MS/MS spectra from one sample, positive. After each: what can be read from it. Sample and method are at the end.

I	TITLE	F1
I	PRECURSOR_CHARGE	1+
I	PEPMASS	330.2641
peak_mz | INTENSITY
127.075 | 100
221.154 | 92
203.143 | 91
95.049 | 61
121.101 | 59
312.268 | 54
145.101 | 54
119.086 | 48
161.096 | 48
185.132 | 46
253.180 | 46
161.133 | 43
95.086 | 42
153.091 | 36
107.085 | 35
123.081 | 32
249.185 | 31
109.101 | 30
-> Composition C18H36NO4+; not identified further. A better scan would help confirm this. Retention 8.9 min.
Peak assignments: 253.180 = C15H25O3+; 249.185 = C16H25O2+; 161.133 = C12H17+; 161.096 = C11H13O+; 153.091 = C9H13O2+; 145.101 = C11H13+; 127.075 = C7H11O2+; 123.081 = C8H11O+; 121.101 = C9H13+; 119.086 = C9H11+; 109.101 = C8H13+; 107.085 = C8H11+; 95.086 = C7H11+; 95.049 = C6H7O+

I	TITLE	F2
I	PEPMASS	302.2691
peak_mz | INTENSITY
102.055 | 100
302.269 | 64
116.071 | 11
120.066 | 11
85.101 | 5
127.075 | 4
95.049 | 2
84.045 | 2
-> Tentatively CCCCCCCCCCCCCNC(C(=O)O)C(C)O or a related isomer (C17H35NO3, [M+H]+). Class: Carboxylic acids and derivatives. Retention 9.1 min.
Candidates for C17H35NO3 [M+H]+, with the chance of each: 0.62 CCCCCCCCCCCCCNC(C(=O)O)C(C)O; 0.38 none of these
Peak assignments: 302.269 = C17H36NO3+ precursor; 120.066 = C4H10NO3+; 116.071 = C5H10NO2+; 102.055 = C4H8NO2+; 85.101 = C6H13+

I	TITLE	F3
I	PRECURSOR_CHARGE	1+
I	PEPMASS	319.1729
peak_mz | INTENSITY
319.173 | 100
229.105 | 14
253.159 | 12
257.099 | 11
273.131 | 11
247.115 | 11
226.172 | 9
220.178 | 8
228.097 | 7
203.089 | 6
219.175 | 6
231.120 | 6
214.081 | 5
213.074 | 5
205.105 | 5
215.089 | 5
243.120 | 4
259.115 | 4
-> Neutral losses: C2H6O to 273.131. No confident formula. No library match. Retention 9.1 min.

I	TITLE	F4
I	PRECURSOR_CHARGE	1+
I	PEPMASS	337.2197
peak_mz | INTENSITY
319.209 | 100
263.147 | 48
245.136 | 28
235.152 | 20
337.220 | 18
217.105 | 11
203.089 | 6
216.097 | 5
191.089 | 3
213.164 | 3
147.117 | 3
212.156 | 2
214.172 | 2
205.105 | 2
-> Neutral losses: H2O to 319.209. Candidate ion formulas, none certain: C20H33O2S+, score 0.89. Assuming C20H33O2S+: peaks explained: 319.209 C20H31OS+, 263.147 C16H23OS+, 235.152 C15H23S+. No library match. Retention 9.1 min.

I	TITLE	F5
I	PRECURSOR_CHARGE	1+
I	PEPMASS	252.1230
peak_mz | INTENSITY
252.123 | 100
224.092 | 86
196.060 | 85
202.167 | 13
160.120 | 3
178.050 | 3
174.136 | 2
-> Likely CCOC(=O)c1cc(C(=O)OCC)c(C)nc1C (C13H17NO4, [M+H]+). Class: Pyridines and derivatives. Retention 9.1 min.
Candidates for C13H17NO4 [M+H]+, with the chance of each: 0.73 CCOC(=O)c1cc(C(=O)OCC)c(C)nc1C; 0.08 diethyl 2-ethylpyridine-3,5-dicarboxylate, CCOC(=O)c1cnc(CC)c(C(=O)OCC)c1; 0.19 none of these
Peak assignments: 252.123 = C13H18NO4+ precursor; 224.092 = C11H14NO4+; 196.060 = C9H10NO4+

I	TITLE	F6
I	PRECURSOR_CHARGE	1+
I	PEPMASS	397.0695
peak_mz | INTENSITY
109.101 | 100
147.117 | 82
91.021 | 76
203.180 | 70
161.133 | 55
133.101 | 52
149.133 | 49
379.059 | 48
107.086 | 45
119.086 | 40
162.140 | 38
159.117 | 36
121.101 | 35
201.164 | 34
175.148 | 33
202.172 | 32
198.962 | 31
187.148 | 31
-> Neutral losses: H2O to 379.059. Candidate ion formulas, none certain: C16H22BrN4OS+, score 0.54. The first would be C16H21BrN4OS as [M+H]+. Assuming C16H22BrN4OS+: peaks explained: 379.059 C16H20BrN4S+, 198.962 C5H4BrN4+, 187.148 C14H19+, 175.148 C13H19+, 161.133 C12H17+, 159.117 C12H15+, 149.133 C11H17+, 147.117 C11H15+, 133.101 C10H13+, 121.101 C9H13+, 119.086 C9H11+, 109.101 C8H13+, 107.086 C8H11+, 91.021 C3H7OS+. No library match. Retention 9.2 min.

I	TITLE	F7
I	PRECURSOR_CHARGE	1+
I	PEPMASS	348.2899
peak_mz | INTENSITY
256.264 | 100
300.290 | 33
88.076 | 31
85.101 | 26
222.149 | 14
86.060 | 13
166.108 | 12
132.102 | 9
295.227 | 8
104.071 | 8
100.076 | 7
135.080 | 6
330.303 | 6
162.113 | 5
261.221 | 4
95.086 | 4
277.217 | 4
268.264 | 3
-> Tentative composition C22H38NO2+. Retention 9.2 min.
Peak assignments: 261.221 = C18H29O+; 256.264 = C16H34NO+; 222.149 = C13H20NO2+; 135.080 = C9H11O+; 132.102 = C6H14NO2+; 104.071 = C4H10NO2+; 100.076 = C5H10NO+; 88.076 = C4H10NO+; 86.060 = C4H8NO+; 85.101 = C6H13+

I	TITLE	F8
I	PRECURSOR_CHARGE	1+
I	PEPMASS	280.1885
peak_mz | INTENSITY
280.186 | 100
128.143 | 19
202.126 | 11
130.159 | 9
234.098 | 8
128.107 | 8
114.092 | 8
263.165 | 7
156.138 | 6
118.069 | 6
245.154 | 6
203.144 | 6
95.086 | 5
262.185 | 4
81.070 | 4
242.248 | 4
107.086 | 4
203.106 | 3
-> Low-mass fragments fit 156.138 C9H18NO+, 130.159 C8H20N+, 128.143 C8H18N+, 128.107 C7H14NO+, 114.092 C6H12NO+, 95.086 C7H11+, 81.070 C6H9+. No confident formula. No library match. Retention 9.2 min.

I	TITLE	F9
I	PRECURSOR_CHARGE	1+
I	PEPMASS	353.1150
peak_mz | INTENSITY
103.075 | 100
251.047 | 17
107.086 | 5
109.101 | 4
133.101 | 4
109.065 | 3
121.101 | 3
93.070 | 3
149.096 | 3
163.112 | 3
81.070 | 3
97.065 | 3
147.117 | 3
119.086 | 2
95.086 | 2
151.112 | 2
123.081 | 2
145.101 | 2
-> Tentative composition C17H22O6P+. Class: Organic phosphoric acids and derivatives. A better scan would help confirm this. Retention 9.3 min.
Candidates for C17H21O6P [M+H]+, with the chance of each: 0.12 COCCOCCOP(=O)(Oc1ccccc1)Oc1ccccc1 (in silico); 0.88 none of these
Peak assignments: 251.047 = C12H12O4P+; 109.101 = C8H13+; 107.086 = C8H11+; 103.075 = C5H11O2+

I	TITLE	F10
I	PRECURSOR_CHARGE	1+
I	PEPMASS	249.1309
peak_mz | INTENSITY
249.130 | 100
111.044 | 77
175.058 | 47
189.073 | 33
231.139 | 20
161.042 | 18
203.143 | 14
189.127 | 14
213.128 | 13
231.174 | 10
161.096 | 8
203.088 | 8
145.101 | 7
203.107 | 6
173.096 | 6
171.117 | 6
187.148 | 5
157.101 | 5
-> Composition C15H21OS+; not identified further. Retention 9.3 min.
Peak assignments: 249.130 = C15H21OS+ precursor; 213.128 = C15H17O+; 203.143 = C14H19O+; 203.088 = C13H15S+; 189.127 = C13H17O+; 189.073 = C12H13S+; 187.148 = C14H19+; 175.058 = C11H11S+; 173.096 = C12H13O+; 171.117 = C13H15+; 161.096 = C11H13O+; 161.042 = C10H9S+; 157.101 = C12H13+; 145.101 = C11H13+

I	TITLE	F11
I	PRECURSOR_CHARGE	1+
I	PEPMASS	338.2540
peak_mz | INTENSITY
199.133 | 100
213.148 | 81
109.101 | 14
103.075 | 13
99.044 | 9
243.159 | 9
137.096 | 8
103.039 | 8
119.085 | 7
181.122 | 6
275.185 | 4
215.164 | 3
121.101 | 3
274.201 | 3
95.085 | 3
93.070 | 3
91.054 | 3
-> C16H36NO6+; most likely C16H32O6 as [M+NH4]+. No structure assigned. Some main peaks are unassigned, so the spectrum may be mixed. Retention 9.3 min.

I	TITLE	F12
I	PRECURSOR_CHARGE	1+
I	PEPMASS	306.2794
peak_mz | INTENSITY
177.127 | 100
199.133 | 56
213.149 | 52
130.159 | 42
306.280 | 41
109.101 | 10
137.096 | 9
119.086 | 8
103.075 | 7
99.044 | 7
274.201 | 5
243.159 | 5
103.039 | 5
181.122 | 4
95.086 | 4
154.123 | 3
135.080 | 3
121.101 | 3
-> C20H36NO+; most likely C20H35NO as [M+H]+. No structure assigned. Retention 9.3 min.
Candidates for C20H35NO [M+H]+, with the chance of each: 0.10 2-tert-butyl-6-[(dibutylamino)methyl]-4-methylphenol, CCCCN(CCCC)Cc1cc(C)cc(C(C)(C)C)c1O; 0.90 none of these
Peak assignments: 306.280 = C20H36NO+ precursor; 177.127 = C12H17O+; 137.096 = C9H13O+; 130.159 = C8H20N+; 119.086 = C9H11+; 109.101 = C8H13+

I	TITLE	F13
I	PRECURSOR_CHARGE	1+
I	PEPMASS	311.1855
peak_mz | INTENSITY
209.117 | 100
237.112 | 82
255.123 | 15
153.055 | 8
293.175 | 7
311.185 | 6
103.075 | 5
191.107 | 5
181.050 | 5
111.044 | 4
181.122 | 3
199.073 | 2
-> Tentative composition C17H27O5+. Retention 9.4 min.
Peak assignments: 311.185 = C17H27O5+ precursor; 293.175 = C17H25O4+; 255.123 = C13H19O5+; 237.112 = C13H17O4+; 209.117 = C12H17O3+; 191.107 = C12H15O2+; 181.050 = C9H9O4+; 153.055 = C8H9O3+; 111.044 = C6H7O2+; 103.075 = C5H11O2+

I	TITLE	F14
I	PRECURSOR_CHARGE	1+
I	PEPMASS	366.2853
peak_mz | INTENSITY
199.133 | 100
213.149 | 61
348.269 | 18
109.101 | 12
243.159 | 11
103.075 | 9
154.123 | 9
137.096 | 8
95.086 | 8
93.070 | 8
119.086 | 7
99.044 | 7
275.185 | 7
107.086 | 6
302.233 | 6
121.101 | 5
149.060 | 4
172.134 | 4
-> Low-mass fragments fit 154.123 C9H16NO+, 137.096 C9H13O+, 121.101 C9H13+, 119.086 C9H11+, 109.101 C8H13+, 107.086 C8H11+, 103.075 C5H11O2+, 99.044 C5H7O2+, 95.086 C7H11+, 93.070 C7H9+. Candidate ion formulas, none certain: C18H40NO6+, score 0.28. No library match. Retention 9.4 min.

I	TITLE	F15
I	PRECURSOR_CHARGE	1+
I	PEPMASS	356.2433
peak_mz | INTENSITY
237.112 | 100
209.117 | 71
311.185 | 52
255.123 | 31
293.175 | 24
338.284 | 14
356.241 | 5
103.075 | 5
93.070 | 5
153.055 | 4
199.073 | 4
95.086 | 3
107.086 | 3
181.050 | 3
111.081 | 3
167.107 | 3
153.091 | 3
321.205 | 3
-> C19H34NO5+; most likely C19H30O5 as [M+NH4]+. No structure assigned. Retention 9.4 min.
Peak assignments: 356.241 = C19H34NO5+ precursor; 311.185 = C17H27O5+; 293.175 = C17H25O4+; 255.123 = C13H19O5+; 209.117 = C12H17O3+; 153.055 = C8H9O3+; 103.075 = C5H11O2+; 93.070 = C7H9+

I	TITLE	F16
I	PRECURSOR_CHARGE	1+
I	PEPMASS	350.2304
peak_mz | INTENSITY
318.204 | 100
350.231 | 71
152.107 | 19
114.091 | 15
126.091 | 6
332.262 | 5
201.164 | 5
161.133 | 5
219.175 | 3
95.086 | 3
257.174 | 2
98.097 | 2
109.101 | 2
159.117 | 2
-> Tentative composition C18H33NNaO4+. This ion alone may not settle the call. Retention 9.4 min.
Peak assignments: 350.231 = C18H33NNaO4+ precursor; 318.204 = C17H29NNaO3+; 201.164 = C15H21+; 161.133 = C12H17+; 152.107 = C9H14NO+; 126.091 = C7H12NO+; 114.091 = C6H12NO+

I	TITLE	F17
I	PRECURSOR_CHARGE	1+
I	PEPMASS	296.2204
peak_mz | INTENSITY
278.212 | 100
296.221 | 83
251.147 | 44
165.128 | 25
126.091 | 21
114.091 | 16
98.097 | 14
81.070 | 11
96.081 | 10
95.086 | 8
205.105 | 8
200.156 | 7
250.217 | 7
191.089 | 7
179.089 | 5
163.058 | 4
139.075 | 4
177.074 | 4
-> Low-mass fragments fit 165.128 C11H17O+, 126.091 C7H12NO+, 114.091 C6H12NO+, 98.097 C6H12N+, 96.081 C6H10N+, 95.086 C7H11+, 81.070 C6H9+. No confident formula. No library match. Retention 9.4 min.

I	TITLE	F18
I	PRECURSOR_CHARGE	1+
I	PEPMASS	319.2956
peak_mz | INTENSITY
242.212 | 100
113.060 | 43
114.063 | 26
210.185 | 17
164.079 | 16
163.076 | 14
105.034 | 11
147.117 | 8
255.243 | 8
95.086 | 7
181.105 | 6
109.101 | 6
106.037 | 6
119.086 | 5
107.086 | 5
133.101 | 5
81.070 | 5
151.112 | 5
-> Tentative composition C17H39N2O3+. This ion alone may not settle the call. Retention 9.4 min.
Peak assignments: 255.243 = C15H31N2O+; 242.212 = C14H28NO2+; 151.112 = C10H15O+; 147.117 = C11H15+; 133.101 = C10H13+; 119.086 = C9H11+; 113.060 = C6H9O2+; 109.101 = C8H13+; 107.086 = C8H11+; 95.086 = C7H11+; 81.070 = C6H9+

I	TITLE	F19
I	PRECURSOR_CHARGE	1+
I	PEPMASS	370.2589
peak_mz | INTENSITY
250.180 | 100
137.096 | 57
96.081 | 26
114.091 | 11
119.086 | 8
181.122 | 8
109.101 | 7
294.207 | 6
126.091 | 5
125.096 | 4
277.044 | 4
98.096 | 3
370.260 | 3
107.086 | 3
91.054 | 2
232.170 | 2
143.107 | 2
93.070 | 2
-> C20H36NO5+; most likely C20H35NO5 as [M+H]+. No structure assigned. Retention 9.4 min.
Peak assignments: 370.260 = C20H36NO5+ precursor; 294.207 = C17H28NO3+; 250.180 = C15H24NO2+; 181.122 = C11H17O2+; 137.096 = C9H13O+; 126.091 = C7H12NO+; 125.096 = C8H13O+; 119.086 = C9H11+; 114.091 = C6H12NO+; 109.101 = C8H13+; 96.081 = C6H10N+

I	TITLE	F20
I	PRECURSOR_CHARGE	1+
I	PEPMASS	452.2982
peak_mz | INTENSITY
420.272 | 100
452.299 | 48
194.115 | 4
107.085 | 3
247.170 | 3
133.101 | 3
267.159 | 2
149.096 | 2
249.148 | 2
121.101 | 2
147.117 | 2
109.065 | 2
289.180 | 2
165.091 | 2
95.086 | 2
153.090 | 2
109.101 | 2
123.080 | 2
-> C23H43NNaO6+; most likely C23H43NO6 as [M+Na]+. No structure assigned. Retention 9.5 min.
Peak assignments: 452.299 = C23H43NNaO6+ precursor; 420.272 = C22H39NNaO5+; 194.115 = C9H17NNaO2+

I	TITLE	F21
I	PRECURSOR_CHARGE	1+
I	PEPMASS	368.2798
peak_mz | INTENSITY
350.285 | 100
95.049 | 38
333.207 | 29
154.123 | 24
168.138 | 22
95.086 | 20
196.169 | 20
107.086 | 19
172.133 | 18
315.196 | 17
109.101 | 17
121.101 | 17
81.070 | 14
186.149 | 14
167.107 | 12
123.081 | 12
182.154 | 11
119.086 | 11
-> Composition C21H38NO4+; not identified further. Retention 9.5 min.
Peak assignments: 196.169 = C12H22NO+; 186.149 = C10H20NO2+; 182.154 = C11H20NO+; 172.133 = C9H18NO2+; 168.138 = C10H18NO+; 167.107 = C10H15O2+; 154.123 = C9H16NO+; 123.081 = C8H11O+; 121.101 = C9H13+; 119.086 = C9H11+; 109.101 = C8H13+; 107.086 = C8H11+; 95.086 = C7H11+; 95.049 = C6H7O+; 81.070 = C6H9+

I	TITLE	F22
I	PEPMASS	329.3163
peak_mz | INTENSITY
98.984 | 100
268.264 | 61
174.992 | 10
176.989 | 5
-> C19H41N2O2+; most likely C19H40N2O2 as [M+H]+. No structure assigned. Some main peaks are unassigned, so the spectrum may be mixed. Retention 9.5 min.

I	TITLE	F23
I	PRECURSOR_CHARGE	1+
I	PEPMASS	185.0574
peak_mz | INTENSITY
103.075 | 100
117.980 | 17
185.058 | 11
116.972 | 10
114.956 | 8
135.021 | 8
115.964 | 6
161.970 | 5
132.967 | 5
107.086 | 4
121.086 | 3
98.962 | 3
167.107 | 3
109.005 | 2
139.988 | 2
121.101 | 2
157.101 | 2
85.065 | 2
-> Composition C10H10NaO2+; not identified further. This ion alone may not settle the call. Some main peaks are unassigned, so the spectrum may be mixed. Retention 9.5 min.

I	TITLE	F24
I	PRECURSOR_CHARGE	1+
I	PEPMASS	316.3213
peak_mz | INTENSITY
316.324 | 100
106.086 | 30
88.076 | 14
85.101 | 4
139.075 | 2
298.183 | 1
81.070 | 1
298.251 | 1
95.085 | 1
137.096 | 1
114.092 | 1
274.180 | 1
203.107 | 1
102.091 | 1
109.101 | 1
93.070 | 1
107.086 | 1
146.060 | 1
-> Candidate ion formulas, none certain: C19H42NO2+, score 0.74. Assuming C19H42NO2+: fragments: 106.086 C4H12NO2+, 88.076 C4H10NO+, 85.101 C6H13+. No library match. Retention 9.5 min.

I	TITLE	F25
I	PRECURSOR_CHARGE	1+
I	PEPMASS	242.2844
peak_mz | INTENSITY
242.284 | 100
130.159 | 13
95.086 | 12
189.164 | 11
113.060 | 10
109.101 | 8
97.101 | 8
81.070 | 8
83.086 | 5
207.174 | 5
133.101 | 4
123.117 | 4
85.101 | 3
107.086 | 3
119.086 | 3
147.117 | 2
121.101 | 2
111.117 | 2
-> Composition C16H36N+; not identified further. Retention 9.6 min.

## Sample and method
Source given for the study: environmental samples
Acquired on: Q Exactive
Study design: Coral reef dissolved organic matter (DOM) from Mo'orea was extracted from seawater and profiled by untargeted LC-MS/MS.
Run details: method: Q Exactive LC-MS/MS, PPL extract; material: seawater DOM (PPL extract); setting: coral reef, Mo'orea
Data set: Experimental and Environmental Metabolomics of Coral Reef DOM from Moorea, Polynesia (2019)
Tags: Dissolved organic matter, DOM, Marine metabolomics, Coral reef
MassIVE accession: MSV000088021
